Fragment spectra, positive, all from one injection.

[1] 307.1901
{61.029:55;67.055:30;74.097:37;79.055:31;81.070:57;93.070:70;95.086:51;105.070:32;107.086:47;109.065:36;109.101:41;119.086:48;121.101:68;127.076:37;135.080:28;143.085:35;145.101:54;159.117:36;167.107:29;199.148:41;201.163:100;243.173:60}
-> C18H27O4+; most likely C18H26O4 as [M+H]+. No structure assigned. RT = 5.8 min.
Annotated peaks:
- 201.163 C15H21+
- 199.148 C15H19+
- 167.107 C10H15O2+
- 143.085 C11H11+
- 135.080 C9H11O+
- 127.076 C7H11O2+
- 119.086 C9H11+
- 109.101 C8H13+
- 109.065 C7H9O+
- 107.086 C8H11+
- 105.070 C8H9+
- 95.086 C7H11+
- 93.070 C7H9+
- 81.070 C6H9+
- 79.055 C6H7+
- 67.055 C5H7+
- 61.029 C2H5O2+

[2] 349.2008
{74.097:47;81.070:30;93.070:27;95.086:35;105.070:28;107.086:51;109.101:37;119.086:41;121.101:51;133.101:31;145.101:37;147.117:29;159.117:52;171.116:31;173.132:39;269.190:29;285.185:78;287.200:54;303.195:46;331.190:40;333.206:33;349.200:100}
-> C20H29O5+; most likely C20H28O5 as [M+H]+. No structure assigned. RT = 6.0 min.
Annotated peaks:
- 349.200 C20H29O5+ precursor
- 331.190 C20H27O4+ loss of H2O
- 303.195 C19H27O3+ loss of CH2O2
- 285.185 C19H25O2+ loss of CH2O2 + H2O
- 269.190 C19H25O+ loss of CH4O4
- 173.132 C13H17+
- 171.116 C13H15+
- 119.086 C9H11+
- 109.101 C8H13+
- 107.086 C8H11+
- 105.070 C8H9+
- 95.086 C7H11+
- 93.070 C7H9+
- 81.070 C6H9+

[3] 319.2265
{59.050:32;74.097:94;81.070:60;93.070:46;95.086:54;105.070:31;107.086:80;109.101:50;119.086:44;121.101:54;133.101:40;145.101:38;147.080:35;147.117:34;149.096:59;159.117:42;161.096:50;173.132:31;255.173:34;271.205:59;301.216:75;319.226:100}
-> C20H31O3+; most likely C20H30O3 as [M+H]+. No structure assigned. RT = 5.9 min.
Structure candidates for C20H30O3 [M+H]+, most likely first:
- Steviol, C=C1CC23CCC4C(C)(C(=O)O)CCCC4(C)C2CCC1(O)C3 0.16
- C=CC1(C)CCC2=C(C1)C(=O)CC1C2(C)CCC(O)C1(C)CO 0.04
- CC(C)C1=CC2(O)CCC3C(C)(CO)CCCC3(C)C2=CC1=O 0.03
- other 0.77
Annotated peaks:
- 319.226 C20H31O3+ precursor
- 271.205 C19H27O+ loss of CH4O2
- 173.132 C13H17+
- 161.096 C11H13O+
- 119.086 C9H11+
- 109.101 C8H13+
- 107.086 C8H11+
- 105.070 C8H9+
- 95.086 C7H11+
- 93.070 C7H9+
- 81.070 C6H9+
- 59.050 C3H7O+

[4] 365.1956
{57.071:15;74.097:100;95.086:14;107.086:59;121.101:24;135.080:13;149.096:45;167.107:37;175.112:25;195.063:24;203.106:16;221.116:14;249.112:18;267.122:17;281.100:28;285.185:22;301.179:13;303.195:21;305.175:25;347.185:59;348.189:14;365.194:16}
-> C20H29O6+; most likely C20H28O6 as [M+H]+. No structure assigned. RT = 5.9 min.
Annotated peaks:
- 365.194 C20H29O6+ precursor
- 347.185 C20H27O5+ loss of H2O
- 305.175 C18H25O4+ loss of C2H4O2
- 285.185 C19H25O2+ loss of CH4O4
- 267.122 C14H19O5+ loss of C6H10O
- 249.112 C14H17O4+
- 203.106 C13H15O2+
- 175.112 C12H15O+
- 167.107 C10H15O2+
- 135.080 C9H11O+
- 107.086 C8H11+
- 95.086 C7H11+
- 57.071 C4H9+

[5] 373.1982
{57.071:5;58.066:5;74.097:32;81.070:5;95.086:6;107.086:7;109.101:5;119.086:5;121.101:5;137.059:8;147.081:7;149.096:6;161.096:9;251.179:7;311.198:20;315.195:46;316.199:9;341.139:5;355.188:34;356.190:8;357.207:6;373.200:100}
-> C20H30NaO5+; most likely C20H30O5 as [M+Na]+. No structure assigned. RT = 5.9 min.
Annotated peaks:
- 373.200 C20H30NaO5+ precursor
- 355.188 C20H28NaO4+ loss of H2O
- 315.195 C20H27O3+ loss of H3NaO2
- 311.198 C19H28NaO2+ loss of CH2O3
- 251.179 C19H23+
- 161.096 C11H13O+
- 137.059 C8H9O2+
- 119.086 C9H11+
- 109.101 C8H13+
- 107.086 C8H11+
- 95.086 C7H11+
- 81.070 C6H9+
- 57.071 C4H9+

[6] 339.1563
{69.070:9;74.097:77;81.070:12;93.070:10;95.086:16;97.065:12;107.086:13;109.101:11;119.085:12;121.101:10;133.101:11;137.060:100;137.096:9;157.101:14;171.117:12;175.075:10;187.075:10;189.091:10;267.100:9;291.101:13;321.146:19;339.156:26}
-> C19H24NaO4+; most likely C19H24O4 as [M+Na]+. No structure assigned. RT = 6.0 min.
Annotated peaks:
- 339.156 C19H24NaO4+ precursor
- 321.146 C19H22NaO3+ loss of H2O
- 267.100 C15H16NaO3+ loss of C4H8O
- 189.091 C12H13O2+
- 187.075 C12H11O2+
- 175.075 C11H11O2+
- 171.117 C13H15+
- 157.101 C12H13+
- 137.096 C9H13O+
- 137.060 C8H9O2+
- 119.085 C9H11+
- 109.101 C8H13+
- 107.086 C8H11+
- 97.065 C6H9O+
- 95.086 C7H11+
- 93.070 C7H9+
- 81.070 C6H9+
- 69.070 C5H9+

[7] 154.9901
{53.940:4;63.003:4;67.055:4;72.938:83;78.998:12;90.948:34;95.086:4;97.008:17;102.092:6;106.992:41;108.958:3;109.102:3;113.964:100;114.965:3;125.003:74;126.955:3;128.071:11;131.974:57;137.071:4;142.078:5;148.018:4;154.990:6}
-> Likely iron adduct ion: FeC4H7N2O+. RT = 5.8 min

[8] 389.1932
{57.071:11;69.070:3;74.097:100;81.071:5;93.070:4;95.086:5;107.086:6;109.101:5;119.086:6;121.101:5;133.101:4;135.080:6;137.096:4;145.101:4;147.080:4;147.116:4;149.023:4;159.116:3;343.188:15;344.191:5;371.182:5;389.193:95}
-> C20H30NaO6+; most likely C20H30O6 as [M+Na]+. No structure assigned. RT = 6.0 min

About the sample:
Source given for the study: environmental samples
Mass spectrometer: Q Exactive HF
Preparation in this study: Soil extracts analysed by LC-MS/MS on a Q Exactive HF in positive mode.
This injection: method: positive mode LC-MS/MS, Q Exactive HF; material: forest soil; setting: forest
Dataset: Tuebingen Forest Soil Meta-Metabolome
